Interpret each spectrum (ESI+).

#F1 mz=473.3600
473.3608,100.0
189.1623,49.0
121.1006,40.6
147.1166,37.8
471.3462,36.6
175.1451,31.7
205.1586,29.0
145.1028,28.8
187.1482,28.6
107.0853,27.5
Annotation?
Ion formula C30H49O4+; adduct and structure open. tR 5.3 min.
Peaks: 473.3608 = precursor; 205.1586 = C14H21O+; 187.1482 = C14H19+; 147.1166 = C11H15+; 107.0853 = C8H11+

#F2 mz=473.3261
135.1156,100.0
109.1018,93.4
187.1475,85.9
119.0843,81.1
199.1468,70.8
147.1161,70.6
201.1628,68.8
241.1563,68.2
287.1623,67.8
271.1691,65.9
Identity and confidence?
Ion formula C29H45O5+; adduct and structure open. tR 5.5 min.

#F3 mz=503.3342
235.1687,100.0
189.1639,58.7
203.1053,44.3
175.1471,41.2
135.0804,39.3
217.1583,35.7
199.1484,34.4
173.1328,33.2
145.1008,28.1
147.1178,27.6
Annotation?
C30H47O6+; most likely C30H46O6 as [M+H]+. No structure assigned. This scan alone may not settle the call. tR 5.4 min.
Peaks: 235.1687 = C15H23O2+; 217.1583 = C15H21O+; 199.1484 = C15H19+; 189.1639 = C14H21+; 175.1471 = C13H19+; 173.1328 = C13H17+; 135.0804 = C9H11O+

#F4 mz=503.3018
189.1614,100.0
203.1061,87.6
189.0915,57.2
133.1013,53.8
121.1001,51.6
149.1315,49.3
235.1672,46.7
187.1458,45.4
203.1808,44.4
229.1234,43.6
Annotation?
Ion formula probably C29H43O7+. This scan alone may not settle the call. tR 5.4 min.

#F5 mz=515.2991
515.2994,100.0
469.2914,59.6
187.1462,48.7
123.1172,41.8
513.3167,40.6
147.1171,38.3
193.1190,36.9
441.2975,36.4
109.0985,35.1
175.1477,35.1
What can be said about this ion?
Ion formula C30H43O7+; adduct and structure open. This scan alone may not settle the call. tR 5.4 min.

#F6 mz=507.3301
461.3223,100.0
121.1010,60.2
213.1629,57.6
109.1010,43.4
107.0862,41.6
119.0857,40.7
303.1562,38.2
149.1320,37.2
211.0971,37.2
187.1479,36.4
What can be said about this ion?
Ion formula probably C29H47O7+. tR 5.4 min.

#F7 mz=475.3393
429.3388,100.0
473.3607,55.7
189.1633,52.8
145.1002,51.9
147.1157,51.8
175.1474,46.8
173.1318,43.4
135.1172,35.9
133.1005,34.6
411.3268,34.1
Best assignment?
C29H47O5+; most likely C29H46O5 as [M+H]+. No structure assigned. This scan alone may not settle the call. tR 5.3 min.
Peaks: 411.3268 = C28H43O2+ loss of CH2O2 + H2O; 189.1633 = C14H21+; 175.1474 = C13H19+; 173.1318 = C13H17+

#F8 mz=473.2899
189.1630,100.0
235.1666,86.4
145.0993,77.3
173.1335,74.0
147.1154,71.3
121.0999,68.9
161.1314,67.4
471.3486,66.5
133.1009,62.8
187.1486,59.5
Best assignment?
Ion formula probably C28H41O6+. tR 5.3 min.

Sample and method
Organism: Atta texana
Instrument: maXis
Extract: dichloromethane-methanol (2:1)
Setting: fungus garden layer D
Method: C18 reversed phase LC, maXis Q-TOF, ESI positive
Material: fungus garden
Study: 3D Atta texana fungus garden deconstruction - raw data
Keywords: Atta texana, Fungus-growing Atta texana
